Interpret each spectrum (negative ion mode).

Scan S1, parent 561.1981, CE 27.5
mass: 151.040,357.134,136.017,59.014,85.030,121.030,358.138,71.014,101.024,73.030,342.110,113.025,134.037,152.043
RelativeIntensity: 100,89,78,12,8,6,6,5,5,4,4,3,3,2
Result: Likely formula C28H34O12 ([M-H]-, ion C28H33O12-).
Peak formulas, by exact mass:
59.014 C2H3O2-
71.014 C3H3O2-
73.030 C3H5O2-
85.030 C4H5O2-
101.024 C4H5O3-
121.030 C7H5O2-
136.017 C7H4O3-•
151.040 C8H7O3-
357.134 C20H21O6-
Structure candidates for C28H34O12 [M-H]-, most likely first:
COc1cc(C2OCC3C(c4ccc(OC5OC(COC(C)=O)C(O)C(O)C5O)c(OC)c4)OCC23)ccc1O (in silico), p=0.07
COc1cc(C2OCC3C(c4ccc(OC5OC(CO)C(O)C(O)C5OC(C)=O)c(OC)c4)OCC23)ccc1O (in silico), p=0.03
other, p=0.90

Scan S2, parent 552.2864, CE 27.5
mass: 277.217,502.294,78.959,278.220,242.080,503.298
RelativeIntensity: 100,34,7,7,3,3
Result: A weak lead: LPC 18:3, C26H48NO7P, [M+Cl]-.
Peak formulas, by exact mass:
277.217 C18H29O2-

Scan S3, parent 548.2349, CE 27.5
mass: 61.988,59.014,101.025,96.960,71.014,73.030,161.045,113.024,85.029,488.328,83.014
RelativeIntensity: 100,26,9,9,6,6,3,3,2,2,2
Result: Tentative composition C24H38NO13-.
Peak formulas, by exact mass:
59.014 C2H3O2-
71.014 C3H3O2-
73.030 C3H5O2-
101.025 C4H5O3-

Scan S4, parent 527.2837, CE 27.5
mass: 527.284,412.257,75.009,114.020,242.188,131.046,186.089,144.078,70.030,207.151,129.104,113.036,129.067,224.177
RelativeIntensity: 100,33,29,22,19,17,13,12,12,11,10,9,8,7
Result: Low-mass fragments fit 144.078 C5H10N3O2-, 129.104 C6H13N2O-, 129.067 C5H9N2O2-, 114.020 C4H4NO3-, 113.036 C4H5N2O2-, 75.009 C2H3O3-, 70.030 C3H4NO-. Ranked ion formulas (unconfirmed): C23H39N6O8- 0.48. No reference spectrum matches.

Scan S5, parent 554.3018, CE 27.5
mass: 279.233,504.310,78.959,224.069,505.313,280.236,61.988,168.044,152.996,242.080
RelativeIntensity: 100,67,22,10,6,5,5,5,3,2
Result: Likely the lipid LPC 18:2 (C26H50NO7P, [M+Cl]-).
Peak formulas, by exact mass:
279.233 C18H31O2-

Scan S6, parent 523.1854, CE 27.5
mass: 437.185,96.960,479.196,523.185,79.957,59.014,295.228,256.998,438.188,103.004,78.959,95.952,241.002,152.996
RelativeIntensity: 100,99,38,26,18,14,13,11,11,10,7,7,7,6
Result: Tentative composition C22H35O12S-.
Peak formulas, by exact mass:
59.014 C2H3O2-
96.960 HO4S-
103.004 C3H3O4-
256.998 C6H9O9S-
295.228 C18H31O3-
437.185 C19H33O9S- (loss of C3H2O3)
479.196 C21H35O10S- (loss of CO2)
523.185 precursor

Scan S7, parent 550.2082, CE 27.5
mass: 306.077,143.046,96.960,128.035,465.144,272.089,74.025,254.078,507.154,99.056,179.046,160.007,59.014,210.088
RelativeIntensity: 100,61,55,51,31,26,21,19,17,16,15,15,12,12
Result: Low-mass fragments fit 143.046 C5H7N2O3-, 128.035 C5H6NO3-, 99.056 C4H7N2O-, 74.025 C2H4NO2-, 59.014 C2H3O2-. Commonly read as 74.025 (glycinate), though other structures fit. No confident formula. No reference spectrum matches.

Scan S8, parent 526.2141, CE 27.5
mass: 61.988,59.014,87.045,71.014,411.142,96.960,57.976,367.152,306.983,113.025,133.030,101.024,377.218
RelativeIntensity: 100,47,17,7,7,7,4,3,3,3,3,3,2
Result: Low-mass fragments fit 87.045 C4H7O2-, 71.014 C3H3O2-, 59.014 C2H3O2-. No confident formula. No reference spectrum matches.

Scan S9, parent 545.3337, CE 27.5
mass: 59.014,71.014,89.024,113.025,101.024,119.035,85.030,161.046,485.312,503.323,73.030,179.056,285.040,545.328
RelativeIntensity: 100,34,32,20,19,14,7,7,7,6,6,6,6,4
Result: Likely formula C28H50O10 ([M-H]-, ion C28H49O10-).
Peak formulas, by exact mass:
59.014 C2H3O2-
71.014 C3H3O2-
73.030 C3H5O2-
85.030 C4H5O2-
89.024 C3H5O3-
101.024 C4H5O3-
113.025 C5H5O3-
119.035 C4H7O4-
161.046 C6H9O5-
179.056 C6H11O6-
485.312 C26H45O8- (loss of C2H4O2)
503.323 C26H47O9- (loss of C2H2O)
545.328 precursor

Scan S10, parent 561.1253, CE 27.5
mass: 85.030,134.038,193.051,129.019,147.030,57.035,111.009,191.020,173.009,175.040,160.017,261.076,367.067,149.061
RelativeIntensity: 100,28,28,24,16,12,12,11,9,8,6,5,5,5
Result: [M-H]- of C26H26O14; a weak lead is COc1cc(C=CC(=O)OC(C(=O)O)C(O)C(OC(=O)C=Cc2ccc(O)c(OC)c2)C(O)C(=O)O)ccc1O or something close to it. Class: Organooxygen compounds.
Peak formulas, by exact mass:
57.035 C3H5O-
85.030 C4H5O2-
111.009 C5H3O3-
129.019 C5H5O4-
134.038 C8H6O2-•
147.030 C5H7O5-
149.061 C9H9O2-
173.009 C6H5O6-
175.040 C10H7O3-
191.020 C6H7O7-
193.051 C10H9O4-
367.067 C16H15O10-

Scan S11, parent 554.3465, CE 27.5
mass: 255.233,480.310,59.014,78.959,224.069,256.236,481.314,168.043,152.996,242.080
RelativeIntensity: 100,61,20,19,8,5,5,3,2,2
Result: Likely the lipid LPC 16:0 (C24H50NO7P, [M+CH3COO]-).
Peak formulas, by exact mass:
59.014 C2H3O2-
78.959 O3P-
224.069 C7H15NO5P-
255.233 C16H31O2-
480.310 C23H47NO7P- (loss of C3H6O2)

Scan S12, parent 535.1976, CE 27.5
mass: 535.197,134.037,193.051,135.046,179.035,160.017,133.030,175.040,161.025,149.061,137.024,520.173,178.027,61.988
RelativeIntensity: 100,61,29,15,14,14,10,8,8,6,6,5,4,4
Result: [M-H]- of C30H32O9; a weak lead is 9-O-Feruloyllariciresinol, COc1cc(C=CC(=O)OCC2C(Cc3ccc(O)c(OC)c3)COC2c2ccc(O)c(OC)c2)ccc1O or something close to it.
Peak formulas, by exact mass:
133.030 C8H5O2-
134.037 C8H6O2-•
135.046 C8H7O2-
137.024 C7H5O3-
149.061 C9H9O2-
161.025 C9H5O3-
175.040 C10H7O3-
179.035 C9H7O4-
193.051 C10H9O4-
535.197 precursor
Structure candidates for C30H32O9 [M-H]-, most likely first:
9-O-Feruloyllariciresinol, COc1cc(C=CC(=O)OCC2C(Cc3ccc(O)c(OC)c3)COC2c2ccc(O)c(OC)c2)ccc1O, p=0.25
COc1cc(C=CC(=O)OCC2C(CO)Cc3cc(OC)c(O)cc3C2c2ccc(O)c(OC)c2)ccc1O, p=0.05
other, p=0.70

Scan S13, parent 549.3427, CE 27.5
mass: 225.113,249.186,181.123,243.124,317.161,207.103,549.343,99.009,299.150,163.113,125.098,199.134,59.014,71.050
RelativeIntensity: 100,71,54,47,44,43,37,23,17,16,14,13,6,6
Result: Low-mass fragments fit 125.098 C8H13O-, 99.009 C4H3O3-, 71.050 C4H7O-, 59.014 C2H3O2-. No confident formula. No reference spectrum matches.

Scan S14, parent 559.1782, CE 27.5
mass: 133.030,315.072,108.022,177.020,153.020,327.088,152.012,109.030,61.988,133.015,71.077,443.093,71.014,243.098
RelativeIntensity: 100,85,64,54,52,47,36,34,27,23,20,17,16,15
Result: Low-mass fragments fit 109.030 C6H5O2-, 71.014 C3H3O2-. No confident formula. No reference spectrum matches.

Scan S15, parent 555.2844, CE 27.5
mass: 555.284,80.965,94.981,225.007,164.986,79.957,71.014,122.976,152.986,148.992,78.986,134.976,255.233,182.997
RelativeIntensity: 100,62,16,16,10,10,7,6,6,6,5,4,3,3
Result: A weak lead: SQMG 16:0, C25H48O11S, [M-H]-.
Peak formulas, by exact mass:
71.014 C3H3O2-
78.986 CH3O2S-
80.965 HO3S-
94.981 CH3O3S-
122.976 C2H3O4S-
134.976 C3H3O4S-
148.992 C4H5O4S-
152.986 C3H5O5S-
164.986 C4H5O5S-
182.997 C4H7O6S-
225.007 C6H9O7S-
255.233 C16H31O2-
555.284 precursor

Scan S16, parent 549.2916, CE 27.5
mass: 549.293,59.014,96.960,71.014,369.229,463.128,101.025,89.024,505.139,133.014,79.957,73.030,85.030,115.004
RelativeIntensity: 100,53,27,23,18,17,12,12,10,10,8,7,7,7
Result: Tentative composition C26H45O12-.
Peak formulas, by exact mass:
59.014 C2H3O2-
71.014 C3H3O2-
73.030 C3H5O2-
85.030 C4H5O2-
89.024 C3H5O3-
101.025 C4H5O3-
115.004 C4H3O4-
133.014 C4H5O5-
369.229 C20H33O6-
549.293 precursor

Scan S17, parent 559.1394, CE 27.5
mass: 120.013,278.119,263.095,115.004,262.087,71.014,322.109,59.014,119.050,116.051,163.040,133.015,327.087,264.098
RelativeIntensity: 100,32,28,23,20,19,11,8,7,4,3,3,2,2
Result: Low-mass fragments fit 119.050 C8H7O-, 115.004 C4H3O4-, 71.014 C3H3O2-, 59.014 C2H3O2-. Ranked ion formulas (unconfirmed): C26H27N2O10S- 0.49. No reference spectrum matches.

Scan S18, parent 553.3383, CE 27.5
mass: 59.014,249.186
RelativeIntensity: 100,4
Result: Tentative composition C30H49O9-.
Peak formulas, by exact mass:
59.014 C2H3O2-

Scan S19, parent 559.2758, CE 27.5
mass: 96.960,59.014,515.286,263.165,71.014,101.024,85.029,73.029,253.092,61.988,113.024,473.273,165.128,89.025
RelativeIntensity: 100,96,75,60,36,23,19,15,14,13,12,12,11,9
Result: Tentative composition C27H43O12-.
Peak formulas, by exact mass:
59.014 C2H3O2-
71.014 C3H3O2-
73.029 C3H5O2-
85.029 C4H5O2-
89.025 C3H5O3-
101.024 C4H5O3-
113.024 C5H5O3-
165.128 C11H17O-
263.165 C16H23O3-
515.286 C26H43O10- (loss of CO2)

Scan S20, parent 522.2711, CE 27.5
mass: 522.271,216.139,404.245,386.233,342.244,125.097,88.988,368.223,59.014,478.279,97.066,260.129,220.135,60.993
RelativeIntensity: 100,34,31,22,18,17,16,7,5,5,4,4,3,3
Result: Tentative composition C27H40NO9-.
Peak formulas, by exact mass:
59.014 C2H3O2-
60.993 CHO3-
88.988 C2HO4-
97.066 C6H9O-
125.097 C8H13O-
216.139 C14H18NO-
220.135 C13H18NO2-
342.244 C22H32NO2-
368.223 C23H30NO3-
386.233 C23H32NO4-
404.245 C23H34NO5-
522.271 precursor

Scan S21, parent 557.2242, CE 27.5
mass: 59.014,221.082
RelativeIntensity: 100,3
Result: Tentative composition C26H37O13-.
Peak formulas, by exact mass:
59.014 C2H3O2-

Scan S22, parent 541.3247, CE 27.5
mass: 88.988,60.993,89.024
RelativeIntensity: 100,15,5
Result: Ranked ion formulas (unconfirmed): C26H45N4O8- 0.15. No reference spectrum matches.

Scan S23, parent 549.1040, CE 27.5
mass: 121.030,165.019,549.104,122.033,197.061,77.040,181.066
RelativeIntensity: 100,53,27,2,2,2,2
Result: [M-H]- of C28H22O12; a weak lead is O=C(O)c1ccc(C(=O)OCCOC(=O)c2ccc(C(=O)OCCOC(=O)c3ccc(C(=O)O)cc3)cc2)cc1 or something close to it.
Peak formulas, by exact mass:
121.030 C7H5O2-
165.019 C8H5O4-
549.104 precursor
Structure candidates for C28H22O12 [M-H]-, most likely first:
O=C(O)c1ccc(C(=O)OCCOC(=O)c2ccc(C(=O)OCCOC(=O)c3ccc(C(=O)O)cc3)cc2)cc1, p=0.38
other, p=0.62

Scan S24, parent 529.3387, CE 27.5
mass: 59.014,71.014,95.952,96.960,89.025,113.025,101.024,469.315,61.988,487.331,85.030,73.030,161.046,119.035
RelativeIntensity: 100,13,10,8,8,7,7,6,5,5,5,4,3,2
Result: Likely formula C28H50O9 ([M-H]-, ion C28H49O9-).
Peak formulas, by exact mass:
59.014 C2H3O2-
71.014 C3H3O2-
85.030 C4H5O2-
89.025 C3H5O3-
101.024 C4H5O3-
113.025 C5H5O3-

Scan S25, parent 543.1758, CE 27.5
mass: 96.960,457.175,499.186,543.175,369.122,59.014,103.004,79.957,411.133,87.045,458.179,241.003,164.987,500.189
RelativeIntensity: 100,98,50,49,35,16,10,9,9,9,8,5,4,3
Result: Low-mass fragments fit 103.004 C3H3O4-, 87.045 C4H7O2-, 59.014 C2H3O2-. No confident formula. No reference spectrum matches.

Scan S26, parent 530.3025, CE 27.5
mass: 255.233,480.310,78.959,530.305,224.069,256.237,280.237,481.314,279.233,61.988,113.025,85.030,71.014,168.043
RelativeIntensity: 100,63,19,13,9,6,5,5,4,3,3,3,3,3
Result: Likely the lipid LPC 16:0 (C24H50NO7P, [M+Cl]-).
Peak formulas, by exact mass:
255.233 C16H31O2-
279.233 C18H31O2-
530.305 precursor

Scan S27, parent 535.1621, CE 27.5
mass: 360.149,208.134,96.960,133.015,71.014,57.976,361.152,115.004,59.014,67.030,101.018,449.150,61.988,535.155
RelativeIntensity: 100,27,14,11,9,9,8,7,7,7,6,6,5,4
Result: Low-mass fragments fit 115.004 C4H3O4-, 71.014 C3H3O2-, 67.030 C3H3N2-, 59.014 C2H3O2-. No confident formula. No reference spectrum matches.

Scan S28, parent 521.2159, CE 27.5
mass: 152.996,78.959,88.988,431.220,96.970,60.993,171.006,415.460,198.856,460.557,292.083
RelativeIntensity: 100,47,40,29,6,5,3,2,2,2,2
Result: Tentative composition C23H38O11P-.
Peak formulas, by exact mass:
60.993 CHO3-
78.959 O3P-
88.988 C2HO4-
96.970 H2O4P-
152.996 C3H6O5P-

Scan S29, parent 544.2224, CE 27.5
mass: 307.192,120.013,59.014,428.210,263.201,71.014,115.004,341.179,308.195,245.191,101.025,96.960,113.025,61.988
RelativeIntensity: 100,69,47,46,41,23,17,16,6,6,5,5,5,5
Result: Low-mass fragments fit 115.004 C4H3O4-, 101.025 C4H5O3-, 71.014 C3H3O2-, 59.014 C2H3O2-. No confident formula. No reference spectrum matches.

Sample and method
Study organism: Raphanus sativus
Acquired on: Q Exactive
Data set: Reference metabolome of Raphanus sativus, several tissues, redundant spectra removed
